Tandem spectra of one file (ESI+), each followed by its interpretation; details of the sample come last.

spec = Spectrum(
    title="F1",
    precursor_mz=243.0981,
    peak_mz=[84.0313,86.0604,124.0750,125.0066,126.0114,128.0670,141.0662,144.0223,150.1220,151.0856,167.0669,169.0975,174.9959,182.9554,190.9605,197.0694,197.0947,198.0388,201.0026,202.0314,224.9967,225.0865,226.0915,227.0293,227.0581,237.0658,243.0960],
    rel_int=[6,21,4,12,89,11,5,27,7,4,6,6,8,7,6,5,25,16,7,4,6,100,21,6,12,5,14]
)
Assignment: C10H15N2O5+; most likely C10H14N2O5 as [M+H]+. No structure assigned. Retention time: 0.8 min.

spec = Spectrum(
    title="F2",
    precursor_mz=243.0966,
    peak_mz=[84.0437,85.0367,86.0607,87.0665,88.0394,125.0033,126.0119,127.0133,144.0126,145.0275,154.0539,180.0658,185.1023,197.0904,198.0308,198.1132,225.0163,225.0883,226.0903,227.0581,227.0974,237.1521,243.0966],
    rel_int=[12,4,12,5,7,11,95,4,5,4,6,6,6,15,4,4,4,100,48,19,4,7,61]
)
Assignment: C10H15N2O5+; most likely C10H14N2O5 as [M+H]+. No structure assigned. Retention time: 0.8 min.

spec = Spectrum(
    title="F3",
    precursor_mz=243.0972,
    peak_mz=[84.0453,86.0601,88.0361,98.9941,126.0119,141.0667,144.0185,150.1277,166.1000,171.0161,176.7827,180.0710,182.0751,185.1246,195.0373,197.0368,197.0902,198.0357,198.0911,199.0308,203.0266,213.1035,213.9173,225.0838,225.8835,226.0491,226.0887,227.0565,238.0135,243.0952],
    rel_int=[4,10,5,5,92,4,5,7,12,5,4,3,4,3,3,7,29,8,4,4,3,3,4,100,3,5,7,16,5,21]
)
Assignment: Composition C10H15N2O5+; not identified further. A better scan would help confirm this. Retention time: 0.8 min.

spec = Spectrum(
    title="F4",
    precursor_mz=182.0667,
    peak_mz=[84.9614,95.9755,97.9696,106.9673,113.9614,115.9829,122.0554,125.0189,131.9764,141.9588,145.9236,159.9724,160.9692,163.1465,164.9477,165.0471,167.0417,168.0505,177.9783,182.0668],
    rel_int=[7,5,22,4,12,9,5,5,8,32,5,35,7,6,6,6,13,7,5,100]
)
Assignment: Best ion formula, uncertain: C6H8N5O2+. A better scan would help confirm this. Some main peaks are unassigned, so the spectrum may be mixed. Retention time: 1.1 min.

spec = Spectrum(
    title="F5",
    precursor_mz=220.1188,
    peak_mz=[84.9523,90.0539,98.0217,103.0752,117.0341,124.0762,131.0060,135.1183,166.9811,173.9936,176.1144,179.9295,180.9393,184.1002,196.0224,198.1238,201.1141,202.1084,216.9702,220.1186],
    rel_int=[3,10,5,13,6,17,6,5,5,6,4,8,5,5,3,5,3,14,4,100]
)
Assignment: Tentatively pantothenic acid, CC(C)(CO)C(O)C(=O)NCCC(=O)O or a related isomer (C9H17NO5, [M+H]+). Retention time: 1.9 min.

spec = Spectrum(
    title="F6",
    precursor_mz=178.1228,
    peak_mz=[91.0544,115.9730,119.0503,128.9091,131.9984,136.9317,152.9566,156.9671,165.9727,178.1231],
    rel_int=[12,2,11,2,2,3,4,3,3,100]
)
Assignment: Composition C11H16NO+; not identified further. Retention time: 2.0 min.

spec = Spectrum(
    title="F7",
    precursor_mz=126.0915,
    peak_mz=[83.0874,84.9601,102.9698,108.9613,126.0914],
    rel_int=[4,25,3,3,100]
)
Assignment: Composition C7H12NO+; not identified further. Retention time: 2.2 min.

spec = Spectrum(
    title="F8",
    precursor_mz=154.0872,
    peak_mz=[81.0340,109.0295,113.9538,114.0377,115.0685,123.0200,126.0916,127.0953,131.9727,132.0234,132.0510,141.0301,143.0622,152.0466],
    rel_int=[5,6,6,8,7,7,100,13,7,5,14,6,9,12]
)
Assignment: Best ion formula, uncertain: C8H12NO2+. A better scan would help confirm this. (p = 0.89). Retention time: 2.3 min.
Peak formulas, by exact mass: 126.0916 C7H12NO+ | 81.0340 C5H5O+

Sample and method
Source: Homo sapiens
MS platform: maXis
Study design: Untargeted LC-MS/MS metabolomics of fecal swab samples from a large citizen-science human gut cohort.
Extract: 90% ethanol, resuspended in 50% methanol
Clinical group: unhealthy (not otherwise specified)
Material: feces
Data set: AmericanGut3K dataset
